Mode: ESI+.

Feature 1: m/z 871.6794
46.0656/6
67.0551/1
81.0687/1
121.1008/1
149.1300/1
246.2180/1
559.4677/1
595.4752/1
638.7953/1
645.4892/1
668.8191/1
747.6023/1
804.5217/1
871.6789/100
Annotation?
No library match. No formula scored well. Fragments with one fitting formula: 121.1008 C9H13+, 46.0656 C2H8N+.

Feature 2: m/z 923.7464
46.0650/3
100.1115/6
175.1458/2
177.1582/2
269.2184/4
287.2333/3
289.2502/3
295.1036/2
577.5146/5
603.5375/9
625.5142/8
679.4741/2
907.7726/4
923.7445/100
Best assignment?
Tentative composition C57H104KO6+.

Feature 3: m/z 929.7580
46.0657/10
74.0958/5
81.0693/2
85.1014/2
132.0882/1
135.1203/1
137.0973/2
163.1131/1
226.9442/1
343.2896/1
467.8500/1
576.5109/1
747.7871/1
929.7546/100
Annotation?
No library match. No formula scored well. Fragments with one fitting formula: 85.1014 C6H13+, 81.0693 C6H9+, 74.0958 C4H12N+, 46.0657 C2H8N+.

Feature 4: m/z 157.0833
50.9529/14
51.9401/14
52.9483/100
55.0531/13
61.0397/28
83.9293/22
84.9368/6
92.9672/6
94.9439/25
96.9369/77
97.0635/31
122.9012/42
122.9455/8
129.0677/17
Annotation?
Likely inorganic or metal-containing ion.

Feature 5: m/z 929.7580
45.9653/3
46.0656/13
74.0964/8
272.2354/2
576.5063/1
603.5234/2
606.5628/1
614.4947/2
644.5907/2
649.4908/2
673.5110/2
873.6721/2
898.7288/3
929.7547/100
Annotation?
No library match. No formula scored well. Fragments with one fitting formula: 74.0964 C4H12N+, 46.0656 C2H8N+.

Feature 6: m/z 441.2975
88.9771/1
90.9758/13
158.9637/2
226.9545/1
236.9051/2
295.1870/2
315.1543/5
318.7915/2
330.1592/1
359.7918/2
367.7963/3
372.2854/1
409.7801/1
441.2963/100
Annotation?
Tentative composition C26H42NaO4+. This spectrum alone may not be enough to confirm it.

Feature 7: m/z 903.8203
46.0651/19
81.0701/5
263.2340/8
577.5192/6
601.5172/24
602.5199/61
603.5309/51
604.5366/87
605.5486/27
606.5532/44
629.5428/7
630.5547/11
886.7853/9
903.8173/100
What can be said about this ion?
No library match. No formula scored well. Fragments with one fitting formula: 81.0701 C6H9+, 46.0651 C2H8N+.

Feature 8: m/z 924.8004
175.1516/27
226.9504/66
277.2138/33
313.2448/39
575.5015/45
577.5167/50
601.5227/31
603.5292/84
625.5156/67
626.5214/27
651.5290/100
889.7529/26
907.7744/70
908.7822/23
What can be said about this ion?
Composition C59H106NO6+; not identified further.

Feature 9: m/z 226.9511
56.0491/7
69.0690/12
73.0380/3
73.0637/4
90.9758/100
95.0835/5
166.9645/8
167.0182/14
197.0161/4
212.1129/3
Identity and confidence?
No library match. No formula scored well.

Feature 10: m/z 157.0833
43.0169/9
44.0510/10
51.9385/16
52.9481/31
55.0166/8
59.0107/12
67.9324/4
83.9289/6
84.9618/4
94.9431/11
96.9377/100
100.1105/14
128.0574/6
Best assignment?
Likely inorganic or metal-containing ion.

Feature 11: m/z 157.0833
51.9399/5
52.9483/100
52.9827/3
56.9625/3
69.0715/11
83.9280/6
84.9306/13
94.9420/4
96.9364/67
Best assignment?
Likely inorganic or metal-containing ion.

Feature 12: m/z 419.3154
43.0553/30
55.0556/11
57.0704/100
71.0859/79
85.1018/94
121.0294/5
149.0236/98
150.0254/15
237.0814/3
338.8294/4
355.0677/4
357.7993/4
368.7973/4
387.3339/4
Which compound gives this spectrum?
Tentative composition C26H43O4+. This spectrum alone may not be enough to confirm it.
Peak formulas, by exact mass: 149.0236 C8H5O3+ | 85.1018 C6H13+ | 71.0859 C5H11+ | 57.0704 C4H9+

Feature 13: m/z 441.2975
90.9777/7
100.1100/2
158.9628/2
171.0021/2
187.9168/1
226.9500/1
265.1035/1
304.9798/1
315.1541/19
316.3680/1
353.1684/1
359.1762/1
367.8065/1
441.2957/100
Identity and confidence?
Tentative composition C26H42NaO4+. This spectrum alone may not be enough to confirm it.

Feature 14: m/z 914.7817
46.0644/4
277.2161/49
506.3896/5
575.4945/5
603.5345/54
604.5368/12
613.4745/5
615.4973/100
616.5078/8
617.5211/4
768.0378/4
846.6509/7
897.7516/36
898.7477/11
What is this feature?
Tentative composition C57H104NO7+.
Peak formulas, by exact mass: 898.7477 C56H100NO7+ loss of CH4 | 897.7516 C57H101O7+ loss of NH3 | 615.4973 C39H67O5+ | 603.5345 C39H71O4+ | 277.2161 C18H29O2+

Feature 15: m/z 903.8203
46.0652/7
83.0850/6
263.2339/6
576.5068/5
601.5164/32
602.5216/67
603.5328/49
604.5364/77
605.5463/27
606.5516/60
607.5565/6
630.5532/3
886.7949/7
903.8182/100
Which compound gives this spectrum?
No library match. No formula scored well. Fragments with one fitting formula: 83.0850 C6H11+, 46.0652 C2H8N+.

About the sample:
Organism or sample type: Homo sapiens
Mass spectrometer: 6545 Q-TOF LC/MS
Project: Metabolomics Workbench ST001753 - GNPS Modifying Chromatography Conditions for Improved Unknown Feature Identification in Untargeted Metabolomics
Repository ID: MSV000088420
